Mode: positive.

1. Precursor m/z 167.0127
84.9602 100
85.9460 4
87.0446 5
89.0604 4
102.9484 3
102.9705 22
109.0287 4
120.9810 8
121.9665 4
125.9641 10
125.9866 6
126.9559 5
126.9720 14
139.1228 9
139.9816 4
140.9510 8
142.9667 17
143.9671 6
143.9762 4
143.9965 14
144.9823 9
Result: Reads as inorganic or metal-containing ion. (p = 0.80). Eluted at 35 s.

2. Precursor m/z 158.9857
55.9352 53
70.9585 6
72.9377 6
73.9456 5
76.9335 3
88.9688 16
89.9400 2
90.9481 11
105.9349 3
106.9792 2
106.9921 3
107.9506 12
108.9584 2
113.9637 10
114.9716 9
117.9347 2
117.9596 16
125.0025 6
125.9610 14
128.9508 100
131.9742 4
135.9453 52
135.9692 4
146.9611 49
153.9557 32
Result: Reads as inorganic or metal-containing ion. (p = 0.80). Eluted at 35 s.

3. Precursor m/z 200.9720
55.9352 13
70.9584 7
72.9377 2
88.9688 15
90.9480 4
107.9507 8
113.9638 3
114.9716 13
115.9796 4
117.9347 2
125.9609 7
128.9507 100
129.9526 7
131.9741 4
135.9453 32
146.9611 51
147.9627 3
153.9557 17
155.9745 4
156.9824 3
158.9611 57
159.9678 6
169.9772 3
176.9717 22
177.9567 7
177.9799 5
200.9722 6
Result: Reads as inorganic or metal-containing ion. (p = 0.80). Eluted at 35 s.

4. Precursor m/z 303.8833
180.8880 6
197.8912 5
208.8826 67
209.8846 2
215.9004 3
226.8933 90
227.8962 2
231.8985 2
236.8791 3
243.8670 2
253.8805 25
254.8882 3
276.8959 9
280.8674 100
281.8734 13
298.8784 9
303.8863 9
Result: Reads as inorganic or metal-containing ion. (p = 0.80). Eluted at 35 s.

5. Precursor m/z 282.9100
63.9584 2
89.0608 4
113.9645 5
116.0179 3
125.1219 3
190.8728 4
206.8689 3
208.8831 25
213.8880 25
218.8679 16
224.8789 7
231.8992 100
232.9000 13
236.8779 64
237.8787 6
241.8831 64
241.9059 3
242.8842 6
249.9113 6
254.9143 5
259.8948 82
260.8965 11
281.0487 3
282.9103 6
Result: Reads as inorganic or metal-containing ion. (p = 0.80). Eluted at 35 s.

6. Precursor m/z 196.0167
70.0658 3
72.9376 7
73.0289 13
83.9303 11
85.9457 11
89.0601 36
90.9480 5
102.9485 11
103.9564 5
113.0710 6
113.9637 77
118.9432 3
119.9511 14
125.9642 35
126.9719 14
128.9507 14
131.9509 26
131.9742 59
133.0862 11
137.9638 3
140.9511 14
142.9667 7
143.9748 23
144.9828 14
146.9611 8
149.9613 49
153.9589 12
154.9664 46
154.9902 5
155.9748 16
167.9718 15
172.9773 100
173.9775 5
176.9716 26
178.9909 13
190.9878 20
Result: Reads as inorganic or metal-containing ion. (p = 0.80). Eluted at 35 s.

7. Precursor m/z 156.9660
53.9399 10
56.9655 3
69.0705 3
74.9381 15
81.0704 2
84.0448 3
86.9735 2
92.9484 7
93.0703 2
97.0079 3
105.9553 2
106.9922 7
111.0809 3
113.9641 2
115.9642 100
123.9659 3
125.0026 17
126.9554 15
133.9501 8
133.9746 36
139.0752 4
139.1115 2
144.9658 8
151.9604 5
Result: Reads as inorganic or metal-containing ion. (p = 0.80). Eluted at 36 s.

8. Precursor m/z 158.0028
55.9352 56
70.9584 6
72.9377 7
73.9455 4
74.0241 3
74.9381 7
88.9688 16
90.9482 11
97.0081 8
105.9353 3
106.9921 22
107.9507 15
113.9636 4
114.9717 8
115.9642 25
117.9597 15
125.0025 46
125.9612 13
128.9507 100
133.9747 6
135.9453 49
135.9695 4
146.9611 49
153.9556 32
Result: Reads as inorganic or metal-containing ion. (p = 0.80). Eluted at 36 s.

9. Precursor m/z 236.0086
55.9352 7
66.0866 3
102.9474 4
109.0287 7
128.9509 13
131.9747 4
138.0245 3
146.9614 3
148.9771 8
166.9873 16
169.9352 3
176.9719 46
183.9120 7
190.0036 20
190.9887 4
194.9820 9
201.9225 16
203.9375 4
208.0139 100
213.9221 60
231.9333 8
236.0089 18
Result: Reads as inorganic or metal-containing ion. (p = 0.80). Eluted at 36 s.

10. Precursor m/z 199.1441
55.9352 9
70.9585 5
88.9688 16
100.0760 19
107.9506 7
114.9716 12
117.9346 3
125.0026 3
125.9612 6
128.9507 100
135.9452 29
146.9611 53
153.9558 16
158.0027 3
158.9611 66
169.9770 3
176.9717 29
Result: Reads as inorganic or metal-containing ion. (p = 0.80). Eluted at 36 s.

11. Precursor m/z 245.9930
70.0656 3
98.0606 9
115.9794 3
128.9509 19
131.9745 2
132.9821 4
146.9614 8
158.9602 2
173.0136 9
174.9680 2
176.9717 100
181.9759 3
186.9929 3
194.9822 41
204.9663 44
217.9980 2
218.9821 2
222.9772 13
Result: Reads as inorganic or metal-containing ion. (p = 0.80). Eluted at 36 s.

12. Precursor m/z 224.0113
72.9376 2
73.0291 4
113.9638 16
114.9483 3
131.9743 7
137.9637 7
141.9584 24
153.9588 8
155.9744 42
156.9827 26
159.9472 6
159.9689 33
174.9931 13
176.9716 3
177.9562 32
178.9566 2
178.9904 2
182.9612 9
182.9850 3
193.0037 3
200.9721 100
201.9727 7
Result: Reads as inorganic or metal-containing ion. (p = 0.80). Eluted at 36 s.

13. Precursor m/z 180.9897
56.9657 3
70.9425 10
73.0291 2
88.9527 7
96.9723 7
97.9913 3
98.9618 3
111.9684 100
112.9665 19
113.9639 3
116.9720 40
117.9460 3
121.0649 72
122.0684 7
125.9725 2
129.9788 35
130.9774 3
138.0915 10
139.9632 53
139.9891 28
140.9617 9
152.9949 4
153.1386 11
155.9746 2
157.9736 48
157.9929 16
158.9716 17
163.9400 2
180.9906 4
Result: Reads as inorganic or metal-containing ion. (p = 0.80). Eluted at 37 s.

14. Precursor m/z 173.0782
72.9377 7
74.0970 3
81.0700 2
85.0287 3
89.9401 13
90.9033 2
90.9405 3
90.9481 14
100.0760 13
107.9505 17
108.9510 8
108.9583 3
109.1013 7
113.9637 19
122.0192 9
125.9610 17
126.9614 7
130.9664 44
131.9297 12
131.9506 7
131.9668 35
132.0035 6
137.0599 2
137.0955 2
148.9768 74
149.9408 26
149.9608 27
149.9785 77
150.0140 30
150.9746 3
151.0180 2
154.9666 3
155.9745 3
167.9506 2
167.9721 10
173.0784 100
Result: Ion formula probably C6H14NaO4+. This spectrum alone may not be enough to confirm it. Much of the strong signal is not assigned to this ion. Eluted at 37 s.

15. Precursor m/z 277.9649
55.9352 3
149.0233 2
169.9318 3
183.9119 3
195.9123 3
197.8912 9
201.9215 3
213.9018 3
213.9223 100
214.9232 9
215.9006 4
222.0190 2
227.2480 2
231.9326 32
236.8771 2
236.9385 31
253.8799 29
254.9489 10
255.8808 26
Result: Reads as inorganic or metal-containing ion. (p = 0.80). Eluted at 37 s.

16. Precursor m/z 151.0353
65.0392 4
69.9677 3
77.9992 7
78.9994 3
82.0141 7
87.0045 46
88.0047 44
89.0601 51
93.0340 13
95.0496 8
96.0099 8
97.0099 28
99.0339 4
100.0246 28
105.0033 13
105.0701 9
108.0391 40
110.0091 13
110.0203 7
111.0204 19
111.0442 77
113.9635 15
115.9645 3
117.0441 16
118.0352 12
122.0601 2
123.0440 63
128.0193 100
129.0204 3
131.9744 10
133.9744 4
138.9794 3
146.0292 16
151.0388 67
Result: Small ions: 111.0442 C6H7O2+, 95.0496 C6H7O+. Eluted at 37 s.

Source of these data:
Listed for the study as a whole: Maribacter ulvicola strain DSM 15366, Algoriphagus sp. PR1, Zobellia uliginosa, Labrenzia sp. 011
Medium: marine broth
Extract: SPE with methanol steps (20, 50, 100%)
Data set: SPE extracts of four marine bacteria cultured in marine broth
